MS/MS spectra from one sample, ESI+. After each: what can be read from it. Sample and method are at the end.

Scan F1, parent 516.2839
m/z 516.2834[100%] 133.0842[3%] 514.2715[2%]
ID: Ion formula probably C22H46NO10S+. A better scan would help confirm this. Eluted at 4.0 min.

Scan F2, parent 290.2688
m/z 242.2476[100%][C15H32NO+ loss of CH4O2] 290.2686[48%][C16H36NO3+ (precursor)] 243.2506[21%] 88.0761[20%][C4H10NO+] 118.0876[11%] 272.2569[5%]
ID: Ion formula probably C16H36NO3+. Eluted at 5.4 min.
Chance of each structure for C16H36NO3 [M]+: dodecyl-hydroxy-bis(2-hydroxyethyl)azanium, CCCCCCCCCCCC[N+](O)(CCO)CCO 0.43; none of these 0.57

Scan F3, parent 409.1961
m/z 185.1147[100%][C8H18NaO3+] 409.1958[88%][C16H35NaO8P+ (precursor)] 265.0809[82%][C8H19NaO6P+] 247.0706[17%][C8H17NaO5P+] 146.9817[17%][C2H5NaO4P+] 191.0074[14%][C4H9NaO5P+] 321.1438[11%][C12H27NaO6P+ loss of C4H8O2] 186.1180[9%] 266.0848[8%] 291.0962[4%]
ID: Tentatively bis[2-(2-butoxyethoxy)ethyl] hydrogen phosphate, CCCCOCCOCCOP(=O)(O)OCCOCCOCCCC (C16H35O8P, [M+Na]+). Eluted at 4.5 min.
Chance of each structure for C16H35O8P [M+Na]+: bis[2-(2-butoxyethoxy)ethyl] hydrogen phosphate, CCCCOCCOCCOP(=O)(O)OCCOCCOCCCC 0.69; none of these 0.31

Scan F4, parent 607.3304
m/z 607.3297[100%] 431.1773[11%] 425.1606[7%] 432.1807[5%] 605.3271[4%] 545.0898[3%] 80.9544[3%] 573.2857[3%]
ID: Ion formula probably C27H52NaO13+. A better scan would help confirm this. Eluted at 4.5 min.

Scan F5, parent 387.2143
m/z 89.0601[100%][C4H9O2+] 145.1221[52%][C8H17O2+ from *CCOCCOCCCC] 243.0988[29%][C8H20O6P+ from *OP(=O)(O)OCCOCCOCCCC] 98.9840[25%][H4O4P+] 187.0366[24%][C4H12O6P+] 101.0963[19%][C6H13O+ from *CCOCCCC] 125.0001[17%][C2H6O4P+] 169.0257[7%][C4H10O5P+] 90.0642[6%] 146.1249[4%]
ID: [M+H]+ of C16H35O8P, probably bis[2-(2-butoxyethoxy)ethyl] hydrogen phosphate, CCCCOCCOCCOP(=O)(O)OCCOCCOCCCC. Eluted at 4.5 min.
Chance of each structure for C16H35O8P [M+H]+: bis[2-(2-butoxyethoxy)ethyl] hydrogen phosphate, CCCCOCCOCCOP(=O)(O)OCCOCCOCCCC 0.70; none of these 0.30

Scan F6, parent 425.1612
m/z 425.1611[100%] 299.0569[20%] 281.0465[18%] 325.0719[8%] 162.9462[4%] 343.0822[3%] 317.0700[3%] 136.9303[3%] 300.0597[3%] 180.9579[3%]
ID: Likely metal adduct ion. Eluted at 4.5 min.

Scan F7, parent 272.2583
m/z 254.2478[100%][C16H32NO+ loss of H2O] 272.2577[31%][C16H34NO2+ (precursor)] 255.2506[18%] 100.0754[10%][C5H10NO+] 256.2618[6%] 86.0616[6%] 101.0816[4%] 106.0881[3%]
ID: Ion formula probably C16H34NO2+. A better scan would help confirm this. Eluted at 5.4 min.

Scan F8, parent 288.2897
m/z 288.2892[100%][C17H38NO2+ (precursor)] 106.0866[20%][C4H12NO2+] 88.0773[7%] 242.2489[5%]
ID: Ion formula C17H38NO2+; adduct and structure open. Eluted at 5.5 min.
Chance of each structure for C17H34O2 [M+NH4]+: FA 17:0, CCCCCCCCCCCCCCCCC(=O)O 0.30; Methyl hexadecanoate, CCCCCCCCCCCCCCCC(=O)OC 0.19; none of these 0.51

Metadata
Source given for the study: Marine Sediment
Mass spectrometer: impact
This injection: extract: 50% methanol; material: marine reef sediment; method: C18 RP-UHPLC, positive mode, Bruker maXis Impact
Project: SEED Sediment Samples Dec 2018
Tags: Marine Sediment, Reef, Soil
